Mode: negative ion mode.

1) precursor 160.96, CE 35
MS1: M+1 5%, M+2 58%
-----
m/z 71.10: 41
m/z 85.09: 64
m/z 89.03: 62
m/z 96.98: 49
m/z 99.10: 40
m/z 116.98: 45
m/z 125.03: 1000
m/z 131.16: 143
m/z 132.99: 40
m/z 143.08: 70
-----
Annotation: Ion formula C6H3Cl2O-; adduct and structure open. A better scan would help confirm this. RT = 33.7 min

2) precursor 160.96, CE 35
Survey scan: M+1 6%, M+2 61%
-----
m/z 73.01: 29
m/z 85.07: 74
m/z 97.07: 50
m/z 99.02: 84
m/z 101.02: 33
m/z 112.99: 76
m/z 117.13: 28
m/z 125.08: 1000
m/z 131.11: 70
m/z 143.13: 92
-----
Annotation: Ion formula probably C6H3Cl2O-. A better scan would help confirm this. RT = 33.9 min

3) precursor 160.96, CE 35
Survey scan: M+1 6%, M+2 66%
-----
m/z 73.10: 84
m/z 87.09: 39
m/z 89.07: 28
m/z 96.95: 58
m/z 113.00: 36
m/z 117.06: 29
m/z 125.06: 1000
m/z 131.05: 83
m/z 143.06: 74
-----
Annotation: Ion formula probably C6H3Cl2O-. A better scan would help confirm this. RT = 34.0 min

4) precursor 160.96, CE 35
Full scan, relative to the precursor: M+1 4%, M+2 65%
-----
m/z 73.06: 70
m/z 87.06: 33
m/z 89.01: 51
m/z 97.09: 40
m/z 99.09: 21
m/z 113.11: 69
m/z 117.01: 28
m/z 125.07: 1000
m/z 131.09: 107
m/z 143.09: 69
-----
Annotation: Ion formula probably C6H3Cl2O-. A better scan would help confirm this. RT = 34.0 min

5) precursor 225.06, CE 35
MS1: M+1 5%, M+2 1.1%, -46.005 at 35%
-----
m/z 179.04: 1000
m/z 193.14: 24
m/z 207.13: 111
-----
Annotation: Ion formula probably C7H13O8-. A better scan would help confirm this. RT = 33.9 min

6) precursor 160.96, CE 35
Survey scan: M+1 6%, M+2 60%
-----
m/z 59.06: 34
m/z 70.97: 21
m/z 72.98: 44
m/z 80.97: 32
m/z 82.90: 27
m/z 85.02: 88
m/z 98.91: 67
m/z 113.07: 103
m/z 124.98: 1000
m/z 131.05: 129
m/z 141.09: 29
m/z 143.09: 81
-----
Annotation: Ion formula probably C6H3Cl2O-. A better scan would help confirm this. RT = 34.0 min

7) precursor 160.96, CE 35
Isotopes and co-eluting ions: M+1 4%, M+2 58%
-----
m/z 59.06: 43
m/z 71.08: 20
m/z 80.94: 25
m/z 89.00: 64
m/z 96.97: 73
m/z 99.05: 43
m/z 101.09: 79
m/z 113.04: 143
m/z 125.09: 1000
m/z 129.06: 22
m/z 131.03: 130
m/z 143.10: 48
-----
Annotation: Ion formula C6H3Cl2O-; adduct and structure open. A better scan would help confirm this. RT = 33.7 min

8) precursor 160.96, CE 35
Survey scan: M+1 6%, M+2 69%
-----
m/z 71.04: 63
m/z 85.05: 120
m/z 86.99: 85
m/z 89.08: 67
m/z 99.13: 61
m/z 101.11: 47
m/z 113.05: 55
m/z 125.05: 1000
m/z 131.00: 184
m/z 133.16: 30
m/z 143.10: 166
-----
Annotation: Ion formula probably C6H3Cl2O-. Possibly formed in the source. RT = 34.2 min

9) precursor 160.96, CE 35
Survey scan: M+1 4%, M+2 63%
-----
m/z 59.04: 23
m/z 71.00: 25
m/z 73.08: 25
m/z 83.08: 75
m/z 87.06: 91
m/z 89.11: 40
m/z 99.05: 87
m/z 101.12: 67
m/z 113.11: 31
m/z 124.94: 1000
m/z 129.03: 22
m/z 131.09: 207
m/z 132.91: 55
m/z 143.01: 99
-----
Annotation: Ion formula probably C6H3Cl2O-. A better scan would help confirm this. RT = 33.8 min

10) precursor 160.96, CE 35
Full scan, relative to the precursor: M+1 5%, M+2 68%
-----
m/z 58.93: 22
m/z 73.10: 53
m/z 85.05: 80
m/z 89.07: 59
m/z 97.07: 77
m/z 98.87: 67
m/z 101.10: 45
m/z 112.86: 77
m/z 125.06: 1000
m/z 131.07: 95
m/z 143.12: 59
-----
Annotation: Ion formula probably C6H3Cl2O-. A better scan would help confirm this. RT = 34.0 min

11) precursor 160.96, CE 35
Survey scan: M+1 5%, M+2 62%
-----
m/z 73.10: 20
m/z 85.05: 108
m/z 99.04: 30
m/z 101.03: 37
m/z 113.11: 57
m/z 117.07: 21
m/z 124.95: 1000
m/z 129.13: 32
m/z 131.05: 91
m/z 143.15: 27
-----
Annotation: Ion formula probably C6H3Cl2O-. A better scan would help confirm this. RT = 33.8 min

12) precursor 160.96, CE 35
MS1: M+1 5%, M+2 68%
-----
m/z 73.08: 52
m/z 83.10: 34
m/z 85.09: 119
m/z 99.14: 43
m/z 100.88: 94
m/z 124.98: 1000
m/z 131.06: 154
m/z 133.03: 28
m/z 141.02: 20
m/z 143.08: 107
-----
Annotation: Ion formula probably C6H3Cl2O-. A better scan would help confirm this. RT = 34.1 min

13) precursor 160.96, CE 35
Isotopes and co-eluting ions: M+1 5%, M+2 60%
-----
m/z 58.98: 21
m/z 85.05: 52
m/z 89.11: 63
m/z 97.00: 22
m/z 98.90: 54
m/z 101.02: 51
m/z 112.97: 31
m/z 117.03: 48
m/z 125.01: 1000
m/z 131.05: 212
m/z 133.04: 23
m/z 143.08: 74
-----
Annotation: Ion formula probably C6H3Cl2O-. A better scan would help confirm this. RT = 33.9 min

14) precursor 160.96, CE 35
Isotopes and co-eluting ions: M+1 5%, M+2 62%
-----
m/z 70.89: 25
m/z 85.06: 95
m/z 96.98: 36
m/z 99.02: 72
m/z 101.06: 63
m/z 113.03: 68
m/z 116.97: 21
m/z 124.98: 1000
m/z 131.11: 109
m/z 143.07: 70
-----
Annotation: Ion formula probably C6H3Cl2O-. RT = 33.9 min

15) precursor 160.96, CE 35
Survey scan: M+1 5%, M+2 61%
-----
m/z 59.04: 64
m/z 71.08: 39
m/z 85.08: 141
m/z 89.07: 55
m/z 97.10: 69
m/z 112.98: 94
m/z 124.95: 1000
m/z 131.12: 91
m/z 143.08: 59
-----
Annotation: Ion formula C6H3Cl2O-; adduct and structure open. A better scan would help confirm this. RT = 33.8 min

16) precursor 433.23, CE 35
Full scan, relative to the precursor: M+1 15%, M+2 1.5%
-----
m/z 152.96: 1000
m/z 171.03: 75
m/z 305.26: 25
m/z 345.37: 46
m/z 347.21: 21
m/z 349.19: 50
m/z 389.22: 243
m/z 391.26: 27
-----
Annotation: A weak lead: LPA 18:2, C21H39O7P, [M-H]-. A better scan would help confirm this. RT = 33.8 min

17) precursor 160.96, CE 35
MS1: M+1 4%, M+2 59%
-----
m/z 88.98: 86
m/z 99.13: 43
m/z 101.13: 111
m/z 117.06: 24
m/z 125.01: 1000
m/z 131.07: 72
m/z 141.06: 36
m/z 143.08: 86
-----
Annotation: Ion formula probably C6H3Cl2O-. A better scan would help confirm this. RT = 34.1 min

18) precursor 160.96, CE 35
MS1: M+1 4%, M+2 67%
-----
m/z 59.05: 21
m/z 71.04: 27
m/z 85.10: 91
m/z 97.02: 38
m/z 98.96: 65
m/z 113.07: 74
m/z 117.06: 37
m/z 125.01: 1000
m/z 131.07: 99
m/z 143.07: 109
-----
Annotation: Ion formula C6H3Cl2O-; adduct and structure open. A better scan would help confirm this. RT = 33.7 min

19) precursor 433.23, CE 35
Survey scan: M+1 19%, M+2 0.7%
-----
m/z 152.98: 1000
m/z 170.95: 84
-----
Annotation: A weak lead: LPA 18:2, C21H39O7P, [M-H]-. A better scan would help confirm this. RT = 33.7 min

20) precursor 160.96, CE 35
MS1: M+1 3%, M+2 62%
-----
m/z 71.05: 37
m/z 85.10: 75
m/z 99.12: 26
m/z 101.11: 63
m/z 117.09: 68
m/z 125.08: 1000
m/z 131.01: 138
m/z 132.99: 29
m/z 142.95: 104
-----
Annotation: Ion formula probably C6H3Cl2O-. Possibly formed in the source. RT = 34.1 min

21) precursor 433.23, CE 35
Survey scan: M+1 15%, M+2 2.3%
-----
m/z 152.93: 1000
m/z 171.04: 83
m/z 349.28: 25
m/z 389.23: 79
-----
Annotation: Ion formula probably C21H38O7P-. A better scan would help confirm this. RT = 33.8 min

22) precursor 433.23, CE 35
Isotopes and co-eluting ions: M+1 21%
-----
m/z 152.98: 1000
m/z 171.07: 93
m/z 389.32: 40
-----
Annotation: Ion formula probably C21H38O7P-. A better scan would help confirm this. RT = 33.7 min

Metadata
Listed for the study as a whole: Jatropha curcas, blank sample
Acquired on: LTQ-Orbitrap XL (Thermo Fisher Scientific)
Sample: isolate: KDRI2022_SE15_JC0001; organism: Jatropha curcas; dev stage: stage 1 (female flower-buds); tissue: fruit
Data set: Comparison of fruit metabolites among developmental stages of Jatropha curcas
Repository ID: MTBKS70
